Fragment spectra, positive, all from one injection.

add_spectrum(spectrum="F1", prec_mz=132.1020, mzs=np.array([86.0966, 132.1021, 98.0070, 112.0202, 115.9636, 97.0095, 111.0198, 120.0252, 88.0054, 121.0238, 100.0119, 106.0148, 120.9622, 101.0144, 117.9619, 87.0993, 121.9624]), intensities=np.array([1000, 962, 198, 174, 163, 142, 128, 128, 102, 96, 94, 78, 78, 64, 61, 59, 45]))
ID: Composition C6H14NO2+; not identified further. This scan alone may not settle the call. Observed at 12.6 min.

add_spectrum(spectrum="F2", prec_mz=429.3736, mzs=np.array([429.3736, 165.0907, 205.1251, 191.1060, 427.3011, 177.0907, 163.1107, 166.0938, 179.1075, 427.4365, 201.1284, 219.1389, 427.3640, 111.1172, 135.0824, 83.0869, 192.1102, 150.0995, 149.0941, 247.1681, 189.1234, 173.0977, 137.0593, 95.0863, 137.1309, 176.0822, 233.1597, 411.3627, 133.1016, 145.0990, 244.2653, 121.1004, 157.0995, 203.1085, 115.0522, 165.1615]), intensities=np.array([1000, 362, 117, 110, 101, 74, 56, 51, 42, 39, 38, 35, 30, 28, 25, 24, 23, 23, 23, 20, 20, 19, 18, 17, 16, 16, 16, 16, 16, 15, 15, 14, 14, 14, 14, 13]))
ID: Composition C29H49O2+; not identified further. This scan alone may not settle the call. (p = 0.96). Observed at 12.5 min.
Fragment ions: 95.0863 = C7H11+; 111.1172 = C8H15+; 121.1004 = C9H13+; 133.1016 = C10H13+; 137.0593 = C8H9O2+; 165.0907 = C10H13O2+; 177.0907 = C11H13O2+; 179.1075 = C11H15O2+; 191.1060 = C12H15O2+; 201.1284 = C14H17O+; 219.1389 = C14H19O2+; 411.3627 = C29H47O+ loss of H2O; 429.3736 = C29H49O2+ precursor

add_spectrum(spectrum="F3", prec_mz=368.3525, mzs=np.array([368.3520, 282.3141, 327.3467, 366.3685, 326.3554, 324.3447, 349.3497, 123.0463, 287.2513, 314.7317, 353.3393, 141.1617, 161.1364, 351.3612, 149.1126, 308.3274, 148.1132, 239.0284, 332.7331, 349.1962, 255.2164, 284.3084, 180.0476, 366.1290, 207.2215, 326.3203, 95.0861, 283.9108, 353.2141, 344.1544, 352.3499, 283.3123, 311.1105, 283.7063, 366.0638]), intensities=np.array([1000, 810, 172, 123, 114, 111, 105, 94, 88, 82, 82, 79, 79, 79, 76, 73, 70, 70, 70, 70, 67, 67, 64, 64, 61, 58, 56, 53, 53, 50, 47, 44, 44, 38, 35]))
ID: Ion formula probably C23H46NO2+. This scan alone may not settle the call. Observed at 12.4 min.

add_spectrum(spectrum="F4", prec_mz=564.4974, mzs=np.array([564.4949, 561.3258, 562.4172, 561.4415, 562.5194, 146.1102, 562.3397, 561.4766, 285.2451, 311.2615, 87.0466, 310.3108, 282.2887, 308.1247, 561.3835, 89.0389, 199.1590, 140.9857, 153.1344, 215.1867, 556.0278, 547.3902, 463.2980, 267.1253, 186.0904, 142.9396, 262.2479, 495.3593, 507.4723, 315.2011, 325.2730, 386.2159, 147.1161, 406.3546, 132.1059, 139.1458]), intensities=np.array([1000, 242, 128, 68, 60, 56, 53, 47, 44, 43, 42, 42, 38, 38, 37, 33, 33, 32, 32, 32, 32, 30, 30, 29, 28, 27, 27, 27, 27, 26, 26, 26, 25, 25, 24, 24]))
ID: Composition C33H67NNaO4+; not identified further. Another ion of the same compound would help confirm this. Observed at 12.5 min.

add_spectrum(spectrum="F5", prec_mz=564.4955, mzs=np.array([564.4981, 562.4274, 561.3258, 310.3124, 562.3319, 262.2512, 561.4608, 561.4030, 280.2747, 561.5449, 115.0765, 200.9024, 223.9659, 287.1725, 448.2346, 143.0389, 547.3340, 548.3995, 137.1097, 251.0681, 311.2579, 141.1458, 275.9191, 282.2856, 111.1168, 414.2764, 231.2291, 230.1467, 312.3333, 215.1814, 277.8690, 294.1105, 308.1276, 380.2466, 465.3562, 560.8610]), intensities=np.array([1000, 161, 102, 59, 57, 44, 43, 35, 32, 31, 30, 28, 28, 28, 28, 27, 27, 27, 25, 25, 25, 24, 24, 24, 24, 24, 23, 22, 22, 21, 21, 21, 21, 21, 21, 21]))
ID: Composition C33H67NNaO4+; not identified further. Another ion of the same compound would help confirm this. Observed at 12.5 min.

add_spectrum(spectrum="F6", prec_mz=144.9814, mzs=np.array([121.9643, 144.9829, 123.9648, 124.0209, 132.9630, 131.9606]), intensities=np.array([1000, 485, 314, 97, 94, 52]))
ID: Reads as inorganic or metal-containing ion. This scan alone may not settle the call. (p = 0.74). Observed at 12.4 min.

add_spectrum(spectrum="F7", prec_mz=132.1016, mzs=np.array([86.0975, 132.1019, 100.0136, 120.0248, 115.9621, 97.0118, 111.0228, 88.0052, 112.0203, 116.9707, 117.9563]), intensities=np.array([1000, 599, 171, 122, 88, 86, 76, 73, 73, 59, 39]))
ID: Composition C6H14NO2+; not identified further. This scan alone may not settle the call. Observed at 12.6 min.

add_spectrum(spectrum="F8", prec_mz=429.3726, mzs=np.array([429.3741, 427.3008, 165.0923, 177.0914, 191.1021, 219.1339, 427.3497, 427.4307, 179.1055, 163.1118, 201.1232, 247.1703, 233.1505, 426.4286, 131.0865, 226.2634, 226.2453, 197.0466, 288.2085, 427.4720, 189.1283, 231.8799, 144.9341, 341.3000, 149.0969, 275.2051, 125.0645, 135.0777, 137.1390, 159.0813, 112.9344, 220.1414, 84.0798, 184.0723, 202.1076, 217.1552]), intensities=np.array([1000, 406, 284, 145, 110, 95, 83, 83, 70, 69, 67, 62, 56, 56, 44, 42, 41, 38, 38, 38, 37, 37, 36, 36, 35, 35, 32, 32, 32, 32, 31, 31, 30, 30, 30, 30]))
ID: Ion formula probably C29H49O2+. Observed at 12.5 min.

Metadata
Species: Mus musculus
Acquired on: Bruker impact HD (Q-TOF)
Preparation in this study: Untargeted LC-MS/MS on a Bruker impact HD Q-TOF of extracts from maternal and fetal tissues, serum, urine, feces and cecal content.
Time: embryonic day 17.5
Material: cecum
Data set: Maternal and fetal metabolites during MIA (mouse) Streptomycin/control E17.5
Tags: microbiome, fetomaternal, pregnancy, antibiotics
